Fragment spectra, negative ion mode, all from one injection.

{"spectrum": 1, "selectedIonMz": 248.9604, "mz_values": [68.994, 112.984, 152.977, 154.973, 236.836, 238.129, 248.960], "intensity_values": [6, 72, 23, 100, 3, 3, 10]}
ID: Reads as inorganic or metal-containing ion. RT = 1569 s Energy setting: 21.5.

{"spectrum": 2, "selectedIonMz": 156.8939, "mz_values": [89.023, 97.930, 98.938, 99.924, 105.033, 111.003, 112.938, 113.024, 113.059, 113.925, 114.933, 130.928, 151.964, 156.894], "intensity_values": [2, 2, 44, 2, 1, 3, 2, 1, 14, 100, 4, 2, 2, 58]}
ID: Reads as inorganic or metal-containing ion. The spectrum may be mixed. RT = 1570 s Energy setting: 21.5.

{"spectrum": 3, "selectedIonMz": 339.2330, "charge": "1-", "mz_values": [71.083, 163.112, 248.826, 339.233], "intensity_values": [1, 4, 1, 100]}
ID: Tentative composition C23H31O2-. RT = 1570 s Energy setting: 21.5.

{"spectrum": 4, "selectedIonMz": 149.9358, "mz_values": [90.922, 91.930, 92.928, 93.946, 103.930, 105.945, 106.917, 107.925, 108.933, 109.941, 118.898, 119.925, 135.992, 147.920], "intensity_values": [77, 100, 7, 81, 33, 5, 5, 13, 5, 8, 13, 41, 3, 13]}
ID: Reads as inorganic or metal-containing ion. RT = 1570 s Energy setting: 21.5.

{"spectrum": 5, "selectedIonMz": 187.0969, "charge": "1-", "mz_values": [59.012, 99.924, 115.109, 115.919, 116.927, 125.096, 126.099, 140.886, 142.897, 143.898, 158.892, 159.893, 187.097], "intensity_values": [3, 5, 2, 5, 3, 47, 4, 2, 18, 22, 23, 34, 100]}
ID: Reads as inorganic or metal-containing ion. A better scan would help confirm this. RT = 1571 s Energy setting: 21.5.

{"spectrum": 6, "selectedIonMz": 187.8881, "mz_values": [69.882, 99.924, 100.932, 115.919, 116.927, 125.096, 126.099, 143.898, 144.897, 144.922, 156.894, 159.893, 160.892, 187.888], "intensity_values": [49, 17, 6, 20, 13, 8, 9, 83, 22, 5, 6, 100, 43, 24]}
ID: Reads as inorganic or metal-containing ion. RT = 1571 s Energy setting: 21.5.

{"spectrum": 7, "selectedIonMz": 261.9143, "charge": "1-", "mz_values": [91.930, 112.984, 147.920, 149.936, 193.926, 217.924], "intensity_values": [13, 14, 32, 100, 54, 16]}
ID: Reads as inorganic or metal-containing ion. RT = 1571 s Energy setting: 21.5.

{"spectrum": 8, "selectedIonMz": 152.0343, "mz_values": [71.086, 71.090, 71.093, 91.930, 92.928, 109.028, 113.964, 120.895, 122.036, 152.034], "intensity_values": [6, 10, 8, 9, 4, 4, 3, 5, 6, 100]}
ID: Reads as inorganic or metal-containing ion. A better scan would help confirm this. RT = 1571 s Energy setting: 21.5.

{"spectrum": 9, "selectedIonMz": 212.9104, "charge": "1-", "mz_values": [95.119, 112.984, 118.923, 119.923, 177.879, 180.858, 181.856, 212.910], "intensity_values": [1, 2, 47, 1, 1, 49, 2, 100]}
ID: Reads as inorganic or metal-containing ion. RT = 1572 s Energy setting: 21.5.

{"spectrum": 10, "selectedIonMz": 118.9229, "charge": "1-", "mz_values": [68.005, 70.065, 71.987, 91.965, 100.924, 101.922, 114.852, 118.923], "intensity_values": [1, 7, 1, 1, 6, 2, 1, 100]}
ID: Reads as inorganic or metal-containing ion. RT = 1572 s Energy setting: 21.5.

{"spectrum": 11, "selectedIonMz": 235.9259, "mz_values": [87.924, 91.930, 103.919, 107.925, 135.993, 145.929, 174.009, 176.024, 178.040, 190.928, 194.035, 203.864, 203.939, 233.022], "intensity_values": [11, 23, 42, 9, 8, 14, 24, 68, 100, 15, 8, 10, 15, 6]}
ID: Reads as inorganic or metal-containing ion. RT = 1572 s Energy setting: 21.5.

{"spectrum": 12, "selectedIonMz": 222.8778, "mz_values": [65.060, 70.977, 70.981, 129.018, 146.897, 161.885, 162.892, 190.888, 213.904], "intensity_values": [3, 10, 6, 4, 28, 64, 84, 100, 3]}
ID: Reads as inorganic or metal-containing ion. RT = 1572 s Energy setting: 21.5.

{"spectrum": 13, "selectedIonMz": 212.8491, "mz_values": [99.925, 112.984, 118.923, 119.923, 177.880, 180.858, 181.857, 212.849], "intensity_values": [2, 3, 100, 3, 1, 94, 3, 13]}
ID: Reads as inorganic or metal-containing ion. The spectrum may be mixed. RT = 1572 s Energy setting: 21.5.

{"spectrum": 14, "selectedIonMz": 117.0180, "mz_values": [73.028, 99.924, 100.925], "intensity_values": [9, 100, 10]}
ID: Reads as inorganic or metal-containing ion. The spectrum may be mixed. RT = 1573 s Energy setting: 21.5.

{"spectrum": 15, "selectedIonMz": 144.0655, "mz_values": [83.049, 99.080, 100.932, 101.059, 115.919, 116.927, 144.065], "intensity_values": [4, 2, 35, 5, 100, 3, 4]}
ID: Reads as inorganic or metal-containing ion. RT = 1573 s Energy setting: 21.5.

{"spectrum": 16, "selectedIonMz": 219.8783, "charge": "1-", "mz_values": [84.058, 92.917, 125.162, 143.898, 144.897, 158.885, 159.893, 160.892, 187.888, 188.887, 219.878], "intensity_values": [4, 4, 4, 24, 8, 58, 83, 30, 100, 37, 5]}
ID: Reads as inorganic or metal-containing ion. RT = 1573 s Energy setting: 21.5.

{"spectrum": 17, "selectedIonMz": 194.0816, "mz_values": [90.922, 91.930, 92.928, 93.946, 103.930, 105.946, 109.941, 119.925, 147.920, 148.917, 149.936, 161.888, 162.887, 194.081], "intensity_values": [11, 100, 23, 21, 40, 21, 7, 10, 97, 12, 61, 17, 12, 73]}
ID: Reads as inorganic or metal-containing ion. The spectrum may be mixed. RT = 1574 s Energy setting: 21.5.

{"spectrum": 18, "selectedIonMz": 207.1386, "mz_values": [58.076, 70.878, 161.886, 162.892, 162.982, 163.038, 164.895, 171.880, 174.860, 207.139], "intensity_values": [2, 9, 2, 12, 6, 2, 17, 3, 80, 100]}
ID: Reads as inorganic or metal-containing ion. The spectrum may be mixed. RT = 1574 s Energy setting: 21.5.

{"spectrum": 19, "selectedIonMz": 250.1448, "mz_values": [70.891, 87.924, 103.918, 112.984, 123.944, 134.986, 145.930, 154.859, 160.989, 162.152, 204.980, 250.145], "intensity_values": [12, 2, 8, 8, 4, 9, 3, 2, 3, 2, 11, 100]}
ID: Reads as inorganic or metal-containing ion. A better scan would help confirm this. The spectrum may be mixed. RT = 1574 s Energy setting: 21.5.

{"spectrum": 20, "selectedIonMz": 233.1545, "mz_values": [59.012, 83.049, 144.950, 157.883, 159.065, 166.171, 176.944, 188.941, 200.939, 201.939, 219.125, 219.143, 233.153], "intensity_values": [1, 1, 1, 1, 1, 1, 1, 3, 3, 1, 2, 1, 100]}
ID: Reads as inorganic or metal-containing ion. A better scan would help confirm this. RT = 1575 s Energy setting: 21.5.

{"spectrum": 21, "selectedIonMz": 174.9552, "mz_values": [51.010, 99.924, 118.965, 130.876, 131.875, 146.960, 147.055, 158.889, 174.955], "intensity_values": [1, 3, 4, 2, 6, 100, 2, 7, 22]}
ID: Reads as inorganic or metal-containing ion. RT = 1575 s Energy setting: 21.5.

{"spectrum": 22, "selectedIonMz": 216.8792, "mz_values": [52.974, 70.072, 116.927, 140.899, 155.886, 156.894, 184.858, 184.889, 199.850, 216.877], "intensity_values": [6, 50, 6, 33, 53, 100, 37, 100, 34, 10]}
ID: Reads as inorganic or metal-containing ion. RT = 1576 s Energy setting: 21.5.

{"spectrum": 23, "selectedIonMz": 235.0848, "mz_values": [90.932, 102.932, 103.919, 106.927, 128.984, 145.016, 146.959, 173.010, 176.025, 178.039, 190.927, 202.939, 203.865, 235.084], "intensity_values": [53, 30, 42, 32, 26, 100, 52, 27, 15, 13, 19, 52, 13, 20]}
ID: Reads as inorganic or metal-containing ion. A better scan would help confirm this. RT = 1576 s Energy setting: 21.5.

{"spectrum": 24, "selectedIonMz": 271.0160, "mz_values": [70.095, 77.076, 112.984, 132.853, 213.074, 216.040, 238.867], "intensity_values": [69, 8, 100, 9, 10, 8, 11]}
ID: Reads as inorganic or metal-containing ion. A better scan would help confirm this. RT = 1576 s Energy setting: 21.5.

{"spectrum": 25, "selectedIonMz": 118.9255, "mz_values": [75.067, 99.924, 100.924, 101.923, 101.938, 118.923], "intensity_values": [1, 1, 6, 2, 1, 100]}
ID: Reads as inorganic or metal-containing ion. RT = 1576 s Energy setting: 21.5.

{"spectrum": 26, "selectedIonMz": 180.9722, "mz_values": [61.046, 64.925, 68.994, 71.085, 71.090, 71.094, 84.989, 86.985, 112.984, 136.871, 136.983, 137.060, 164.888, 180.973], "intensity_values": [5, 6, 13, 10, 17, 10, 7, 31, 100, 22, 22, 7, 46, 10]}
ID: Reads as inorganic or metal-containing ion. The spectrum may be mixed. RT = 1576 s Energy setting: 21.5.

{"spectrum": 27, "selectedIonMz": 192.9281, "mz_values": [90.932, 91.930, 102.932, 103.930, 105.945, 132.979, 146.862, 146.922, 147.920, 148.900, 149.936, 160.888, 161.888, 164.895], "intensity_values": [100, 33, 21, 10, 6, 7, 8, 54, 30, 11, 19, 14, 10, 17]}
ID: Reads as inorganic or metal-containing ion. RT = 1577 s Energy setting: 21.5.

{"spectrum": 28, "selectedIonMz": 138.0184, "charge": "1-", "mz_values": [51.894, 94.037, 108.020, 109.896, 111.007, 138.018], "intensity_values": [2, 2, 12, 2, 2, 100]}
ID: Reads as inorganic or metal-containing ion. A better scan would help confirm this. RT = 1577 s Energy setting: 21.5.

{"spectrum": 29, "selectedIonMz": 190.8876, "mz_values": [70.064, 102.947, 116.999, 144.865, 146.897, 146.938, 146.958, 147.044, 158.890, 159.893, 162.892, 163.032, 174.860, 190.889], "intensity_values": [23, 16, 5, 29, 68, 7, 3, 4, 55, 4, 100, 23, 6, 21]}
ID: Reads as inorganic or metal-containing ion. The spectrum may be mixed. RT = 1577 s Energy setting: 21.5.

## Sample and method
Organism or sample type: Solanum lycopersicum
Acquired on: Thermo Q Exactive Plus Orbitrap
Sample: strain: Moneymaker; treatment: hypoxia (48 h waterlogging); extract: isopropanol/chloroform/methanol lipid extraction; method: C30 reversed phase, negative mode; material: roots; chromatography: Reversed phase; Thermo Accucore C30 (150 x 2.1mm,2.6um)
Title: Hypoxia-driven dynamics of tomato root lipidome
